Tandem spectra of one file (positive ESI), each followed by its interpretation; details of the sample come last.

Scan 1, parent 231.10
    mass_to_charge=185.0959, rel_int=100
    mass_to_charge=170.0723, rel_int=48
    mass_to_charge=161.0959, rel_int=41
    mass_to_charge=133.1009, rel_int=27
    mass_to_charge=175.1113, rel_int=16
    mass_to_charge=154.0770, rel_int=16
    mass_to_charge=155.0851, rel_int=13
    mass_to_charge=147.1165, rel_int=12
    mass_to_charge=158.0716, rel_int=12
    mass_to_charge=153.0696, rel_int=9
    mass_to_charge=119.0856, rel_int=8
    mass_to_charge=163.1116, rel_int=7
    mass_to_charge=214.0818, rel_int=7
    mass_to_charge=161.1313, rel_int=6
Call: No formula scored well. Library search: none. Eluted at 617 s.

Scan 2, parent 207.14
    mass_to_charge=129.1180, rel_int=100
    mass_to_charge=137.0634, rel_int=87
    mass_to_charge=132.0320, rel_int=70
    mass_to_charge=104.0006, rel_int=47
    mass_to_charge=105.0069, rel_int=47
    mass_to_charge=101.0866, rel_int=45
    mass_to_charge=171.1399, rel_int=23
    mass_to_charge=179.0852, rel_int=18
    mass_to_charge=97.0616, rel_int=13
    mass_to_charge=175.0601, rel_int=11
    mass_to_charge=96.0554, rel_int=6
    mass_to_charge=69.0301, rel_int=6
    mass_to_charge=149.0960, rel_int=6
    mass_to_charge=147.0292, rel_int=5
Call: No formula scored well. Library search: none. Eluted at 413 s.

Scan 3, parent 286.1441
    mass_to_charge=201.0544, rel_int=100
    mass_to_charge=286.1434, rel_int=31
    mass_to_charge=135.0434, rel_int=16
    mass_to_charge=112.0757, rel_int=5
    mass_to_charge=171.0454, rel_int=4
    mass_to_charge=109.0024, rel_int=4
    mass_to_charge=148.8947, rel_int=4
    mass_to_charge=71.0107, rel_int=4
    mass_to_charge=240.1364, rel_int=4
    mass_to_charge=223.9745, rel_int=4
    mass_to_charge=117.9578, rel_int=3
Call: No formula scored well. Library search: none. Eluted at 670 s.

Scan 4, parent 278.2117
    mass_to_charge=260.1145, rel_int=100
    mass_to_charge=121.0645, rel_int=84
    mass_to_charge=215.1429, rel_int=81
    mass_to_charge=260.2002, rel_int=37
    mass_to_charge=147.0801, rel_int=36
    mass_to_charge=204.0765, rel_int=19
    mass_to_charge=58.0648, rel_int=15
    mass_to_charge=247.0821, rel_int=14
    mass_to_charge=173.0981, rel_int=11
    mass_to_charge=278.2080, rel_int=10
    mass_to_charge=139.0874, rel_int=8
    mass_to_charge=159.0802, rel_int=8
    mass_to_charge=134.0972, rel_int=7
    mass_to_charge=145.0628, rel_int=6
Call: No formula scored well. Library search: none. Eluted at 366 s.

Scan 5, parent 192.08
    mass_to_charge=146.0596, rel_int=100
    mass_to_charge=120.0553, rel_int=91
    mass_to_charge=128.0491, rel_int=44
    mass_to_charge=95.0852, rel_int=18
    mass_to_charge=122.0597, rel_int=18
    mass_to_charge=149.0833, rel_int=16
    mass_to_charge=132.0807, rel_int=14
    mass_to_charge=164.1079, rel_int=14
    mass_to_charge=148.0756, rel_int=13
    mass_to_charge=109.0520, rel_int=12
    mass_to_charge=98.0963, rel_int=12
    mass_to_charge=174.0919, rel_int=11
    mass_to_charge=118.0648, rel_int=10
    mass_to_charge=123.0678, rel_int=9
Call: No formula scored well. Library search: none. Eluted at 286 s.

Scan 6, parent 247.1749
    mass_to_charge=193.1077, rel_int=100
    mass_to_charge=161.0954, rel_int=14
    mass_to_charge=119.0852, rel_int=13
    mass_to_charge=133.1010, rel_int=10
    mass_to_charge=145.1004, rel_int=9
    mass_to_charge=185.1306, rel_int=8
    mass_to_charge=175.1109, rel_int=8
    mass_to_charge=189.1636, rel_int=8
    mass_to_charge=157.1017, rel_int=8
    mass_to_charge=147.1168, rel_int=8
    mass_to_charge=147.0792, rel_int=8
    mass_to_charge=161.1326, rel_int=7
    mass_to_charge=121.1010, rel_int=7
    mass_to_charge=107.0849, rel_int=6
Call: No formula scored well. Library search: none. Eluted at 489 s.

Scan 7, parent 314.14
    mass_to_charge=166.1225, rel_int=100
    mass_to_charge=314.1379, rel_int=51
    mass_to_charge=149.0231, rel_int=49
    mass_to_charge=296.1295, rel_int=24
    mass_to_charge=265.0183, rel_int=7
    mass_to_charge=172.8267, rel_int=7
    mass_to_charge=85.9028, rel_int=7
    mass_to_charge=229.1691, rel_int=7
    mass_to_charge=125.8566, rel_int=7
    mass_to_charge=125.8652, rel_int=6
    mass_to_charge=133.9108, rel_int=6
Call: No formula scored well. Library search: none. Eluted at 665 s.

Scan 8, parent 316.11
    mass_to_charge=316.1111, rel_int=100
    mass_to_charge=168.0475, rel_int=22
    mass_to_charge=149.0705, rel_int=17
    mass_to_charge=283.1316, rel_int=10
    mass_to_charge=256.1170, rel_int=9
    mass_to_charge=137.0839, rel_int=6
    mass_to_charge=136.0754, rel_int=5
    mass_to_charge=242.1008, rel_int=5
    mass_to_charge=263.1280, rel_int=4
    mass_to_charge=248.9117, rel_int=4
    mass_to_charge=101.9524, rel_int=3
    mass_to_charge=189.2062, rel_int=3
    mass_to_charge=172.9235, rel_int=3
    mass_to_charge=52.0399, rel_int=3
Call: No formula scored well. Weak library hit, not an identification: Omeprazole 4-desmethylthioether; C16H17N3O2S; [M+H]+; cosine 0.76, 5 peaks. Eluted at 312 s.

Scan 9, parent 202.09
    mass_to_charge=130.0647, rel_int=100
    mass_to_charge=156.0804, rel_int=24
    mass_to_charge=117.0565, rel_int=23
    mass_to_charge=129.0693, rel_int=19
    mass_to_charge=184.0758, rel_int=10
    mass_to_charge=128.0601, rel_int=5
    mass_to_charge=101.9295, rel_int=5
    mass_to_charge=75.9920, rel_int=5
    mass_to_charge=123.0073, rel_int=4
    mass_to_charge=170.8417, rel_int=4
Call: No formula scored well. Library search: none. Eluted at 485 s.

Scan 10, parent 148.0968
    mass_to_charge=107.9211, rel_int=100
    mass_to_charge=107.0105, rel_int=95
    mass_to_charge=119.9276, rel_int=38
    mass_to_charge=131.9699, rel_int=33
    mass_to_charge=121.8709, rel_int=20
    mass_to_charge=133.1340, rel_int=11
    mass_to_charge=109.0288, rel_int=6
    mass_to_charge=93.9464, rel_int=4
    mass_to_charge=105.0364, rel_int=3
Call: No formula scored well. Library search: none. Eluted at 368 s.

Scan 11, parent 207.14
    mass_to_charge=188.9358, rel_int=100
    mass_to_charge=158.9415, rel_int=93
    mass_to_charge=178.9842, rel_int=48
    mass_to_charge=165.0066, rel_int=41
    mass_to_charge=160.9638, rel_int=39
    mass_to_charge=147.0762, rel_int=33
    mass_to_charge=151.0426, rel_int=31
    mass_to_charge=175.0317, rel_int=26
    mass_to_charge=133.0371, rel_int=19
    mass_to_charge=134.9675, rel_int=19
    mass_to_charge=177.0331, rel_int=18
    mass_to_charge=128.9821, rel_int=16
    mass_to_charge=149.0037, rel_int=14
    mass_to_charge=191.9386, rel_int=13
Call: No formula scored well. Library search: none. Eluted at 489 s.

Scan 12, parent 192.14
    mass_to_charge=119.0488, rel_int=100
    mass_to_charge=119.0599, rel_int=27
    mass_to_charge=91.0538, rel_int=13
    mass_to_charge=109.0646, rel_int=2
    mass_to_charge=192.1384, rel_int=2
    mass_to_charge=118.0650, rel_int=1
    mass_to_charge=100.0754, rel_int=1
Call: No formula scored well. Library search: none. Eluted at 515 s.

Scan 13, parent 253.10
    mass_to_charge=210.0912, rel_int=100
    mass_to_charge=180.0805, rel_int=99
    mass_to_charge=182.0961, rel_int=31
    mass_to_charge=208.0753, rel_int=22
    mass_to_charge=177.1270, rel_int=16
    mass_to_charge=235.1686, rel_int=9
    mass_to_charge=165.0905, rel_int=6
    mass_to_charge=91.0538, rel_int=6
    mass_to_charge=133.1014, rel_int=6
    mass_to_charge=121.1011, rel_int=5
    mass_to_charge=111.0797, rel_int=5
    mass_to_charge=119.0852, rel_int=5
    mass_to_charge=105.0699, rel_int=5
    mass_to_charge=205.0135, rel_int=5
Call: No formula scored well. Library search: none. Eluted at 367 s.

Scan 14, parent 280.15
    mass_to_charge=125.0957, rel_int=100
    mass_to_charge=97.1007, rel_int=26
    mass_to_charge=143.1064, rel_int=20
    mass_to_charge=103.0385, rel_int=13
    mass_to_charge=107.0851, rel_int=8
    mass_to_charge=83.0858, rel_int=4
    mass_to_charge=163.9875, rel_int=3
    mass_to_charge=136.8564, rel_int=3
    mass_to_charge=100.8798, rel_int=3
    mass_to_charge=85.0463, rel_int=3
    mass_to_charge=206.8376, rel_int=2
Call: No formula scored well. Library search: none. Eluted at 454 s.

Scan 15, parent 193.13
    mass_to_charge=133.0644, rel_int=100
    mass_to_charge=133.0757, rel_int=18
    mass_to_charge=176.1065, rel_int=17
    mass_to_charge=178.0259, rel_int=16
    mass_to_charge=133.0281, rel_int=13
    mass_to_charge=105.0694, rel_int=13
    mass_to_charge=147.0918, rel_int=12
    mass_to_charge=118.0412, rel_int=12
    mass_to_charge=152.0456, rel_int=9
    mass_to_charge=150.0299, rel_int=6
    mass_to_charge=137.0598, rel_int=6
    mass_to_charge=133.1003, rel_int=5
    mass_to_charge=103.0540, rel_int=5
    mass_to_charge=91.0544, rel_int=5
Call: No formula scored well. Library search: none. Eluted at 292 s.

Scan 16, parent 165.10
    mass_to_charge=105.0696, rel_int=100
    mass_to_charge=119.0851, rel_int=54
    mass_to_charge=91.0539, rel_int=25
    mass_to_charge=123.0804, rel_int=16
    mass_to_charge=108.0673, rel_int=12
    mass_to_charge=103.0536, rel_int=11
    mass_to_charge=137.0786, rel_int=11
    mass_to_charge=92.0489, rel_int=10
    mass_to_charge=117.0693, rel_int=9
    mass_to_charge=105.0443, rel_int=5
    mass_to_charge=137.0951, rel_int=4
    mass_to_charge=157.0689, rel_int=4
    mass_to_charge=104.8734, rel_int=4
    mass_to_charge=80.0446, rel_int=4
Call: No formula scored well. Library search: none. Eluted at 371 s.

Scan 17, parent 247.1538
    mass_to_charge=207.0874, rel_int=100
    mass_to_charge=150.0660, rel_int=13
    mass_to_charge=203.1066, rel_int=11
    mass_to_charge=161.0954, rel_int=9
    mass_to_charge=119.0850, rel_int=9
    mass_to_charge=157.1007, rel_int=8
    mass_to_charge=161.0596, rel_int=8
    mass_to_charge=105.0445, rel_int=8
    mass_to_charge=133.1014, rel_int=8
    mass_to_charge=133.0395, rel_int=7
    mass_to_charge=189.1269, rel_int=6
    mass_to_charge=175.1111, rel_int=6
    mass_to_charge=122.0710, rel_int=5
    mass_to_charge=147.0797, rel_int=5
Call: No formula scored well. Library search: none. Eluted at 414 s.

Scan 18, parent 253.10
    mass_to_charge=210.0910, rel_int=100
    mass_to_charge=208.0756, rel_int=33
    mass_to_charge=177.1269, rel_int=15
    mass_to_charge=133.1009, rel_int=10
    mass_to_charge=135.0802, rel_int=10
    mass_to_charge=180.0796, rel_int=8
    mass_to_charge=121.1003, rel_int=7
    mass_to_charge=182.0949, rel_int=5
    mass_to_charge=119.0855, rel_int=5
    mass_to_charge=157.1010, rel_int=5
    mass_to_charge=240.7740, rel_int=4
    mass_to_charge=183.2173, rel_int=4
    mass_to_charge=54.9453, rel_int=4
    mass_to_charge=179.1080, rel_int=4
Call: No formula scored well. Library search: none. Eluted at 380 s.

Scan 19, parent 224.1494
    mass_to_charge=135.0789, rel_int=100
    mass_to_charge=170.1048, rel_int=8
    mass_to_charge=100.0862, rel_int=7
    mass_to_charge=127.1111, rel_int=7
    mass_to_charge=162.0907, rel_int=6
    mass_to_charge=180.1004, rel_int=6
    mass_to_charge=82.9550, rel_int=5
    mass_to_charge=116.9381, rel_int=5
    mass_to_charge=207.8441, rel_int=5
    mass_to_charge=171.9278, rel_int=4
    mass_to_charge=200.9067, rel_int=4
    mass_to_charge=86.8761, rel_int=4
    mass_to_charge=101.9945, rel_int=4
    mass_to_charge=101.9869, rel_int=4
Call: No formula scored well. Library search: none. Eluted at 269 s.

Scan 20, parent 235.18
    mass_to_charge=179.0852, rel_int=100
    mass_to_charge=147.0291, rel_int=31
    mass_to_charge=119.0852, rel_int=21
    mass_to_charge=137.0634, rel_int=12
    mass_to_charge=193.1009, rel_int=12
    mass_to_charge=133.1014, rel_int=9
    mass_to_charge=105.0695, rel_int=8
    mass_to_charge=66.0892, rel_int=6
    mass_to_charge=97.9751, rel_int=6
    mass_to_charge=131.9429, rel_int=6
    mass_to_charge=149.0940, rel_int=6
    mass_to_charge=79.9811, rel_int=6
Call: No formula scored well. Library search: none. Eluted at 602 s.

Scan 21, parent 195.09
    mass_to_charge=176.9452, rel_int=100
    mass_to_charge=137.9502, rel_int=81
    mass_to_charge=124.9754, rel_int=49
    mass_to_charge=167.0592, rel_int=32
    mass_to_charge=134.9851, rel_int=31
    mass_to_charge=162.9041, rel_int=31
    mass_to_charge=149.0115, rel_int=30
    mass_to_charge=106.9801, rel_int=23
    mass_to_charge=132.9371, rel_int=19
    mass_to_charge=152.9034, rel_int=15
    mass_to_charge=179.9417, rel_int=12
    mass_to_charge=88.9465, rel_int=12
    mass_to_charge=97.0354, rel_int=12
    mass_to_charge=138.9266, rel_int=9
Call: No formula scored well. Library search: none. Eluted at 751 s.

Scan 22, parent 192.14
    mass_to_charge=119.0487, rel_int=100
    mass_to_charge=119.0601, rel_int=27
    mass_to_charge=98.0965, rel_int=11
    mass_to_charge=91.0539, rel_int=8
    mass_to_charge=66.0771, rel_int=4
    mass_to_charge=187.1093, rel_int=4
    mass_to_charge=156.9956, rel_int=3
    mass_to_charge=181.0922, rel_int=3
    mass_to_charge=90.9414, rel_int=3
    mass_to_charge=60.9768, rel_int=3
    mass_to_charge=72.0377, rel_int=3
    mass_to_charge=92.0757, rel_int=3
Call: No formula scored well. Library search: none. Eluted at 501 s.

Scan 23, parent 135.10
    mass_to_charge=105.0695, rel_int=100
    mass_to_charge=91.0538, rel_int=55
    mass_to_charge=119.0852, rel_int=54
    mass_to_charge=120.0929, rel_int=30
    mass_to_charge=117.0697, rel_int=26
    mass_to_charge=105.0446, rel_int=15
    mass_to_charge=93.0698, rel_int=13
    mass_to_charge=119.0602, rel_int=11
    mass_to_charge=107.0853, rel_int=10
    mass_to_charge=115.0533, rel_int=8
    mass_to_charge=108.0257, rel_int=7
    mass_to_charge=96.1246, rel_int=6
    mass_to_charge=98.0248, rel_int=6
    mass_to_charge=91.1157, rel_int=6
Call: No formula scored well. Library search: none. Eluted at 785 s.

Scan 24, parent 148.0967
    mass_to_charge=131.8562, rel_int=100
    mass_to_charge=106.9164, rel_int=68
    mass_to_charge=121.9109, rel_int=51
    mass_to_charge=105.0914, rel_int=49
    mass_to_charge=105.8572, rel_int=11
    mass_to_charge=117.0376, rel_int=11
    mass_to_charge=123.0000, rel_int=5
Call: No formula scored well. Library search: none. Eluted at 411 s.

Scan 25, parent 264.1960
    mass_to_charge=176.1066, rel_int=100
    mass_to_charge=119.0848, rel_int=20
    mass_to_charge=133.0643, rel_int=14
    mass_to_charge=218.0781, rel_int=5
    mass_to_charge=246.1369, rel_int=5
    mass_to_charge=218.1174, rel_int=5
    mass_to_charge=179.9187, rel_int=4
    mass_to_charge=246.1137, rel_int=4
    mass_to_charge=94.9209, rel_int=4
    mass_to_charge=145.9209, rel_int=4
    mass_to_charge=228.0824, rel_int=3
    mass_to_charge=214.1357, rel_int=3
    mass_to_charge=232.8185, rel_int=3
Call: No formula scored well. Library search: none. Eluted at 297 s.

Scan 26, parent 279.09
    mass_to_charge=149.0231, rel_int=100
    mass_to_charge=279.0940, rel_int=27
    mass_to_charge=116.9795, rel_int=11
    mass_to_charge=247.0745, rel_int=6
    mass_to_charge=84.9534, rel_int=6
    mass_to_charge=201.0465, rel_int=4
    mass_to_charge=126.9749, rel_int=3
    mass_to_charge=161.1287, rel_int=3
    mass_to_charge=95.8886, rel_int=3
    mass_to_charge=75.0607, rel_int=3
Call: No formula scored well. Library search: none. Eluted at 1205 s.

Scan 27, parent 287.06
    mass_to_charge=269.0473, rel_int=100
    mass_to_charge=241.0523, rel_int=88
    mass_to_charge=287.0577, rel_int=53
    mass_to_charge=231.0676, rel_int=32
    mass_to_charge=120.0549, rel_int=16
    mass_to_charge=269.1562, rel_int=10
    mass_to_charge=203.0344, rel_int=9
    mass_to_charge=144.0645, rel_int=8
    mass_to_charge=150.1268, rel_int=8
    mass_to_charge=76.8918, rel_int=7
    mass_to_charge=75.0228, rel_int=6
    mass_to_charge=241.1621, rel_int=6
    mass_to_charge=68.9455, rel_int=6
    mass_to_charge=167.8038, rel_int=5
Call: No formula scored well. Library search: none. Eluted at 537 s.

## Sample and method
Mass spectrometer: LTQ Orbitrap XL
Preparation in this study: LC-HRMS/MS on LTQ Orbitrap XL, positive electrospray ionization mode.
Study design: Non-target screening of polar organic contaminants in Swiss wastewater effluent using high resolution MS/MS.
This injection: method: positive mode, LTQ Orbitrap XL; material: wastewater effluent
Dataset: Characterising Swiss Wastewater with HR-MS/MS 2014
Accession: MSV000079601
